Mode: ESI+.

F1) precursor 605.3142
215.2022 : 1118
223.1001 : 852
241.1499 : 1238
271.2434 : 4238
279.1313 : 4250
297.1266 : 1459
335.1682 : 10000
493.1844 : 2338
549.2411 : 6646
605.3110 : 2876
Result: Composition C33H51O6P2+; not identified further. A better scan would help confirm this. Observed at 1221 s.

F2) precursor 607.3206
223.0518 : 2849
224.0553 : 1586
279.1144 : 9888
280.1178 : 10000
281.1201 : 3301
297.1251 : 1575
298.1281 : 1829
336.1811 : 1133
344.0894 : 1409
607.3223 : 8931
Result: Ion formula probably C33H51O6P2+. What was isolated is the M+2 isotope of that ion. Observed at 1227 s.

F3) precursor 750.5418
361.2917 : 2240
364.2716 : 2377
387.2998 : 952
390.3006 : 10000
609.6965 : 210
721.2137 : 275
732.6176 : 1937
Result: Ion formula probably C43H77NO7P+. A better scan would help confirm this. (p = 0.79). Observed at 1229 s.
Annotated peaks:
- 390.3006: C24H40NO3+

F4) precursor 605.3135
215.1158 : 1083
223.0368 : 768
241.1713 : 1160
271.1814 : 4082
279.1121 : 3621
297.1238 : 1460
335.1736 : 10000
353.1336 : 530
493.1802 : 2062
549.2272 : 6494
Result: [M+H]+ of C33H50O6P2, probably Bis (2,4-di-tert-butylphenyl) pentaerythritol diphosphite, CC(C)(C)c1ccc(OP2OCC3(CO2)COP(Oc2ccc(C(C)(C)C)cc2C(C)(C)C)OC3)c(C(C)(C)C)c1. Class: Benzene and substituted derivatives. A better scan would help confirm this. (p = 0.73). Observed at 1231 s.
Structure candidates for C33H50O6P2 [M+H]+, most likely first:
- Bis (2,4-di-tert-butylphenyl) pentaerythritol diphosphite, CC(C)(C)c1ccc(OP2OCC3(CO2)COP(Oc2ccc(C(C)(C)C)cc2C(C)(C)C)OC3)c(C(C)(C)C)c1: 0.73
- none of these: 0.27
Annotated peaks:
- 279.1121: C8H25O6P2+
- 335.1736: C12H33O6P2+

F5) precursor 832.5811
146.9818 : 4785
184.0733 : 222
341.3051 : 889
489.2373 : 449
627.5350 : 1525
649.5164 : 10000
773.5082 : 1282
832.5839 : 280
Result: Tentatively the lipid PC 38:4 (C46H84NO8P, [M+Na]+). (p = 0.50). Observed at 1252 s.
Annotated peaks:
- 146.9818: C2H5NaO4P+
- 341.3051: C21H41O3+
- 489.2373: C25H39NaO6P+
- 627.5350: C41H71O4+
- 773.5082: C43H75NaO8P+ (C3H9N lost)
- 832.5839: C46H84NNaO8P+ precursor

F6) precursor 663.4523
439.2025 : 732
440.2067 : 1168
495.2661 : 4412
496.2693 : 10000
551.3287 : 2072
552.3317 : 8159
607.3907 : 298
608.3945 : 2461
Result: [M+H]+ of C42H63O4P, probably Tris(2,4-di-tert-butylphenyl)phosphate, CC(C)(C)c1ccc(OP(=O)(Oc2ccc(C(C)(C)C)cc2C(C)(C)C)Oc2ccc(C(C)(C)C)cc2C(C)(C)C)c(C(C)(C)C)c1. Observed at 1270 s.

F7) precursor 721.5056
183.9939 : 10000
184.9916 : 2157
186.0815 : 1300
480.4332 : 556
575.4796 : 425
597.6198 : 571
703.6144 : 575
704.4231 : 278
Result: Ion formula probably C38H73O12+. A better scan would help confirm this. Some main peaks are unassigned, so the spectrum may be mixed. Observed at 1279 s.

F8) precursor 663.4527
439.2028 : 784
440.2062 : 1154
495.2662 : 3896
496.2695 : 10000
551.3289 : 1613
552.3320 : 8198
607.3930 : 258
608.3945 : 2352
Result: [M+H]+ of C42H63O4P, probably Tris(2,4-di-tert-butylphenyl)phosphate, CC(C)(C)c1ccc(OP(=O)(Oc2ccc(C(C)(C)C)cc2C(C)(C)C)Oc2ccc(C(C)(C)C)cc2C(C)(C)C)c(C(C)(C)C)c1. Observed at 1279 s.

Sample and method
Species: Homo sapiens
MS platform: LTQ Velos ETD
Clinical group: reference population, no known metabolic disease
Material: blood plasma
Method: LC-MS/MS lipidomics positive mode
Data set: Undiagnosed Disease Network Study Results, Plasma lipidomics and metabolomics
